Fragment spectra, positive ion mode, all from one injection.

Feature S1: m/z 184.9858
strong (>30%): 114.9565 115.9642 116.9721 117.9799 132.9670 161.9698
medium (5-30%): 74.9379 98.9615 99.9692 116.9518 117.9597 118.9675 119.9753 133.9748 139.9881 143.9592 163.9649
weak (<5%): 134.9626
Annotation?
Likely inorganic or metal-containing ion. Retention time: 398 s.

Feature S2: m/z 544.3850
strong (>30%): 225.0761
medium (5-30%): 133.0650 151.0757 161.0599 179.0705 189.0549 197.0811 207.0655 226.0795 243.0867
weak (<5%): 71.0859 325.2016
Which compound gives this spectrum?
Likely formula C29H50O8 ([M+NH4]+, ion C29H54NO8+). A better scan would help confirm this. Retention time: 396 s.

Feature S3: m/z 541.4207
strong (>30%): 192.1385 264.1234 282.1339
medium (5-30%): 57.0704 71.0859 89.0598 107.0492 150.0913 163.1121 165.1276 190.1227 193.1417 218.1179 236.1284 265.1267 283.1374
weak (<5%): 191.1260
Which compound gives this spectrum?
Fragments with one fitting formula: 165.1276 C11H17O+, 163.1121 C11H15O+, 150.0913 C9H12NO+, 107.0492 C7H7O+, 89.0598 C4H9O2+, 71.0859 C5H11+. Candidate ion formulas, none certain: C30H57N2O6+ 0.14. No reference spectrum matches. Retention time: 407 s.

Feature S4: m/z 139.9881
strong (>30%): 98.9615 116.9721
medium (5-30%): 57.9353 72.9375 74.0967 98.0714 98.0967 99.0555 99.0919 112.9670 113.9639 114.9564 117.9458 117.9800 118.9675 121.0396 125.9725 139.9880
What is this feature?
Likely inorganic or metal-containing ion. Retention time: 396 s.

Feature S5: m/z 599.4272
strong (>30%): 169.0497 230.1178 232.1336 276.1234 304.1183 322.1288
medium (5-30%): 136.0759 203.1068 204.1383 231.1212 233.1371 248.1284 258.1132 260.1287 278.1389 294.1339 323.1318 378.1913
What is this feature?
Fragments with one fitting formula: 169.0497 C8H9O4+, 136.0759 C8H10NO+. No formula scored well. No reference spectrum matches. Retention time: 389 s.

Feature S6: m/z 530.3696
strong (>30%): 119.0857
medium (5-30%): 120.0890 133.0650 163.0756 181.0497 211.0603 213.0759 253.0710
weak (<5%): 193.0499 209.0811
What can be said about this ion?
Best ion formula, uncertain: C28H52NO8+. Retention time: 392 s.

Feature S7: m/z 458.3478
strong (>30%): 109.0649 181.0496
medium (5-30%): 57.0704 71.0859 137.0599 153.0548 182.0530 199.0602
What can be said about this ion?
The ion is C25H48NO6+. A better scan would help confirm this. Retention time: 405 s.

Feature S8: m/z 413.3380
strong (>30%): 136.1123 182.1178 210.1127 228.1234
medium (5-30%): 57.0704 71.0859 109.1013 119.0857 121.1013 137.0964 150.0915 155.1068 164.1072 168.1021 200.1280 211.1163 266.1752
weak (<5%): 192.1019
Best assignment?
Best ion formula, uncertain: C23H45N2O4+. Retention time: 388 s.

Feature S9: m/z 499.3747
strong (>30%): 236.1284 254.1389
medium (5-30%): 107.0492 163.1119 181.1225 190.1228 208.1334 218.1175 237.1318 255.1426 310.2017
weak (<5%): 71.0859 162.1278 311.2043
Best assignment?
Best ion formula, uncertain: C27H51N2O6+. Retention time: 393 s.

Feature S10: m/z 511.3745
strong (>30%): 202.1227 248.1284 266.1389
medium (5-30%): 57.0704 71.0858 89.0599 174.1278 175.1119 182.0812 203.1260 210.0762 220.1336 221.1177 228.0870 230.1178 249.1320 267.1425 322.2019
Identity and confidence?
Fragments with one fitting formula: 174.1278 C12H16N+, 89.0599 C4H9O2+, 71.0858 C5H11+. Candidate ion formulas, none certain: C28H51N2O6+ 0.63. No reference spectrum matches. Retention time: 394 s.

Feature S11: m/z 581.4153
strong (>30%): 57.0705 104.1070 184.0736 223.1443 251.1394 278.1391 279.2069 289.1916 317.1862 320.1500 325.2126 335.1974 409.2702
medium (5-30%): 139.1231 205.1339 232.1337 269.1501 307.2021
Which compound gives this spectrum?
Fragments with one fitting formula: 139.1231 C8H15N2+, 104.1070 C5H14NO+. Possible markers: 104.1070 (choline). No formula scored well. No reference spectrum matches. Retention time: 399 s.

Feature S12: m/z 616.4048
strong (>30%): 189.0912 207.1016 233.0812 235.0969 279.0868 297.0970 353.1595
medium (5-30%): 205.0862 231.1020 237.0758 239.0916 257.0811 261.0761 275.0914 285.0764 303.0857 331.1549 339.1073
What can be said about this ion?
No formula scored well. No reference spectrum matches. Retention time: 392 s.

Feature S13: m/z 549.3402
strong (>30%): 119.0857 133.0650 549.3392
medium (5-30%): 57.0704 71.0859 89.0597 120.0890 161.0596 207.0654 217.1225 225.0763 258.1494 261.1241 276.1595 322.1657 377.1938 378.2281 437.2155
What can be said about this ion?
Best ion formula, uncertain: C29H50NaO8+. A better scan would help confirm this. Retention time: 402 s.

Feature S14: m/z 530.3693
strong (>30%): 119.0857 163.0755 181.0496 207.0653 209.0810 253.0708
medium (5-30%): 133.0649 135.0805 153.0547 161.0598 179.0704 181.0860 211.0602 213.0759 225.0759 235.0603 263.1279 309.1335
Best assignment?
Best ion formula, uncertain: C28H52NO8+. Retention time: 403 s.

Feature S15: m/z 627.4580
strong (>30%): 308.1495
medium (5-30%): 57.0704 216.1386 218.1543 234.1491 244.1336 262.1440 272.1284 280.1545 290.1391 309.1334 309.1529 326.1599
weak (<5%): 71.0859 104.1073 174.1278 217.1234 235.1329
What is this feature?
Likely formula C34H59NO8 ([M+NH4]+, ion C34H63N2O8+). A better scan would help confirm this. Retention time: 405 s.

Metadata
Source: Mus musculus
Acquired on: Q Exactive
Method: C18 positive mode DDA Q Exactive
Data set: Maternal Infant Mouse Antibiotics
Tags: antibiotics, milk
